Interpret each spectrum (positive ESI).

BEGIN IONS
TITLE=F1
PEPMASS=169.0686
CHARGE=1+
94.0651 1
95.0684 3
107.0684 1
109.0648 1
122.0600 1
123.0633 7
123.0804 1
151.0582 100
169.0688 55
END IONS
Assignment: Composition C8H10NO3+; not identified further. The selected precursor is its M+1 isotope peak. tR 9.1 min.

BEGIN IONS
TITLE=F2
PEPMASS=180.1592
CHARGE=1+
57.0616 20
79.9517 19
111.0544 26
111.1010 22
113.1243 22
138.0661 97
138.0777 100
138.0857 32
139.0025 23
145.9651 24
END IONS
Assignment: Not annotated. tR 9.1 min.

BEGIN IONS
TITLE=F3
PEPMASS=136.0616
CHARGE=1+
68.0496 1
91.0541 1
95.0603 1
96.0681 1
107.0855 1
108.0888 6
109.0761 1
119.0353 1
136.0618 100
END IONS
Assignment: Composition C5H6N5+; not identified further. This scan alone may not settle the call. tR 9.1 min.

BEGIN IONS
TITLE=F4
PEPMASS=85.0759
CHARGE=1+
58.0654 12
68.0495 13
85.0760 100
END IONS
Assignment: Likely formula C4H8N2 ([M+H]+, ion C4H9N2+). tR 9.2 min.
Structure candidates for C4H8N2 [M+H]+, most likely first: 4-aminobutanenitrile, N#CCCCN: 6%; 2-methylpropane-1,3-diimine, CC(C=N)C=N: 4%; not listed: 90%
Peak formulas, by exact mass: m/z 85.0760 C4H9N2+ (precursor); m/z 68.0495 C4H6N+ (NH3 lost); m/z 58.0654 C3H8N+ (HCN lost)

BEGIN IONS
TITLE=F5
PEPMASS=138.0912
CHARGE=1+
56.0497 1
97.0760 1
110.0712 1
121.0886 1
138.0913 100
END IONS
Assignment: Likely formula C8H11NO ([M+H]+, ion C8H12NO+). tR 9.2 min.
Structure candidates for C8H11NO [M+H]+, most likely first: N,N-Dimethylaniline N-oxide, C[N+](C)([O-])c1ccccc1: 11%; not listed: 89%
Peak formulas, by exact mass: m/z 138.0913 C8H12NO+ (precursor); m/z 121.0886 C8H11N+•; m/z 56.0497 C3H6N+ (C5H6O lost)

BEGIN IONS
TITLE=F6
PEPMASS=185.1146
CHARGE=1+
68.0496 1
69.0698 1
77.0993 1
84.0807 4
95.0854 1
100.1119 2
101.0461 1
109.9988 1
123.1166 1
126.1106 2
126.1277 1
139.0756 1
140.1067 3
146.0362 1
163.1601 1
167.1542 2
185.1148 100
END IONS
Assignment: Low-mass fragments fit 140.1067 C8H14NO+, 139.0756 C8H11O2+. tR 9.2 min.

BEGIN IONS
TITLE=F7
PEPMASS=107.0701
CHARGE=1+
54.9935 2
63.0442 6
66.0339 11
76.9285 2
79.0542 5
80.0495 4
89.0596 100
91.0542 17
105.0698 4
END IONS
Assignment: [M+H]+ of C4H10O3, probably Diethylene glycol, OCCOCCO. Class: Organooxygen compounds. This scan alone may not settle the call. tR 9.2 min.
Structure candidates for C4H10O3 [M+H]+, most likely first: Diethylene glycol, OCCOCCO: 73%; not listed: 27%
Peak formulas, by exact mass: m/z 89.0596 C4H9O2+ (H2O lost); m/z 63.0442 C2H7O2+ (C2H4O lost)

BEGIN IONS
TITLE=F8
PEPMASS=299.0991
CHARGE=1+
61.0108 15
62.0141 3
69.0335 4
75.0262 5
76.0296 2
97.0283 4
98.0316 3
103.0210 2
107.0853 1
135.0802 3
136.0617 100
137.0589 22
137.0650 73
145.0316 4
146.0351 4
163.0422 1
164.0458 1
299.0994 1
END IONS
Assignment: [M+H]+ of C11H15N5O3S, probably 5'-methylthioadenosine, CSCC1OC(n2cnc3c(N)ncnc32)C(O)C1O. Class: 5'-deoxyribonucleosides. The selected precursor is its M+1 isotope peak. tR 9.2 min.

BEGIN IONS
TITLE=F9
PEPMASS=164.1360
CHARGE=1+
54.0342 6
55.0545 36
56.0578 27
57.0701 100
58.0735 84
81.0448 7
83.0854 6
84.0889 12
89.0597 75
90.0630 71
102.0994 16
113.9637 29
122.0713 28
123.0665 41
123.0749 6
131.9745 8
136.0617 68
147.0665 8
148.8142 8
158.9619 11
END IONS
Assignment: Unknown. tR 9.2 min.

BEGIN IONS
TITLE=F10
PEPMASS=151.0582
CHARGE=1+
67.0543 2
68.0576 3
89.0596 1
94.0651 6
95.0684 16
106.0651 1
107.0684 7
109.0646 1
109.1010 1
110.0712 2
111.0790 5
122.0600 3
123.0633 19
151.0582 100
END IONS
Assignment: Best ion formula, uncertain: C8H8NO2+. The selected precursor is its M+1 isotope peak. tR 9.2 min.

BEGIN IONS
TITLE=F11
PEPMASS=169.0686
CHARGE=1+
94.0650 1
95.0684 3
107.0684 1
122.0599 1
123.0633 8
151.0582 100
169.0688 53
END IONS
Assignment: Composition C8H10NO3+; not identified further. The selected precursor is its M+1 isotope peak. tR 9.2 min.

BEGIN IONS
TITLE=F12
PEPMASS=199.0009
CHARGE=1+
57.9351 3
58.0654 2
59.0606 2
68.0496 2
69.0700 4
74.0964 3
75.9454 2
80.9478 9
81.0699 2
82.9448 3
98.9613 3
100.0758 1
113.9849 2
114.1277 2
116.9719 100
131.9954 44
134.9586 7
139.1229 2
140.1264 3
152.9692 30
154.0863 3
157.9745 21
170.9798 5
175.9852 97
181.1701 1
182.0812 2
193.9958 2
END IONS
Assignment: Reads as inorganic or metal-containing ion. tR 9.2 min.

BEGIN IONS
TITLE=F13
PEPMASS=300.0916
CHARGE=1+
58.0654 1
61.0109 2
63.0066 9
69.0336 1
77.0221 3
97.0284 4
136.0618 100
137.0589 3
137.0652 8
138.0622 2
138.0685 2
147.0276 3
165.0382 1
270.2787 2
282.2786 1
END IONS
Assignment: [M+H]+ of C11H15N5O3S; best candidate, uncertain: 5'-methylthioadenosine, CSCC1OC(n2cnc3c(N)ncnc32)C(O)C1O. The selected precursor is its M+2 isotope peak. tR 9.2 min.

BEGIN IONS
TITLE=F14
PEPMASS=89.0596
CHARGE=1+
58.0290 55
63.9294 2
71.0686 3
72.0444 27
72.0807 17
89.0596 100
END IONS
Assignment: Best ion formula, uncertain: C4H9O2+. May be an in-source fragment. tR 9.3 min.

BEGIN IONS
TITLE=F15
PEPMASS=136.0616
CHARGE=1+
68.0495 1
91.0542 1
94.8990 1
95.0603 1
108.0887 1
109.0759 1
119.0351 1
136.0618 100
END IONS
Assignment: Composition C5H6N5+; not identified further. This scan alone may not settle the call. tR 9.3 min.

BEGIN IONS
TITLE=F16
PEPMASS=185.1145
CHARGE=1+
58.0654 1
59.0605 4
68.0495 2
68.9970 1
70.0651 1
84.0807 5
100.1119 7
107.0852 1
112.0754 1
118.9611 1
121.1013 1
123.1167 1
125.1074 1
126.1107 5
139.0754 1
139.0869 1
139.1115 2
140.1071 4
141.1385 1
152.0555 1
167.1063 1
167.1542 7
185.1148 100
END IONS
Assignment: Low-mass fragments fit 140.1071 C8H14NO+, 139.0869 C7H11N2O+, 139.0754 C8H11O2+, 125.1074 C7H13N2+, 112.0754 C6H10NO+. tR 9.3 min.

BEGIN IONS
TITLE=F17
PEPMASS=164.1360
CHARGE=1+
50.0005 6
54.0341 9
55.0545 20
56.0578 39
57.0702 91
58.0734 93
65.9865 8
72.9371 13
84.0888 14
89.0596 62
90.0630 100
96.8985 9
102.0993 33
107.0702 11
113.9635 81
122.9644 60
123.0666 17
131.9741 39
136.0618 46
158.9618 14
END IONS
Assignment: No annotation. tR 9.3 min.

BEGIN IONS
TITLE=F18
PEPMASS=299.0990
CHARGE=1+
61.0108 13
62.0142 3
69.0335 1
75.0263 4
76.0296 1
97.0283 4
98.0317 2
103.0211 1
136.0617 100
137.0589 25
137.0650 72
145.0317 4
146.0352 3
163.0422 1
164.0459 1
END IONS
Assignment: [M+H]+ of C11H15N5O3S, probably 5'-methylthioadenosine, CSCC1OC(n2cnc3c(N)ncnc32)C(O)C1O. Class: 5'-deoxyribonucleosides. The selected precursor is its M+1 isotope peak. tR 9.3 min.

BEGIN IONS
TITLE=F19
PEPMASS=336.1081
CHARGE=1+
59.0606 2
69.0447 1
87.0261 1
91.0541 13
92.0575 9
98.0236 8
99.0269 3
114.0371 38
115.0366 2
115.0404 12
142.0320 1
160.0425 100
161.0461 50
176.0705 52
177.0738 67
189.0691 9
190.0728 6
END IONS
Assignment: Composition C16H19N2O4S+; not identified further. Class: Peptidomimetics. The selected precursor is its M+1 isotope peak. tR 9.3 min.

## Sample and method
Species: Mus musculus
Mass spectrometer: Thermo Exactive Plus Orbitrap
Time: 9 h
Treatment: cystine starvation plus LPS
Method: HILIC, positive mode
Material: bone marrow-derived macrophages
Genotype: wild type
Run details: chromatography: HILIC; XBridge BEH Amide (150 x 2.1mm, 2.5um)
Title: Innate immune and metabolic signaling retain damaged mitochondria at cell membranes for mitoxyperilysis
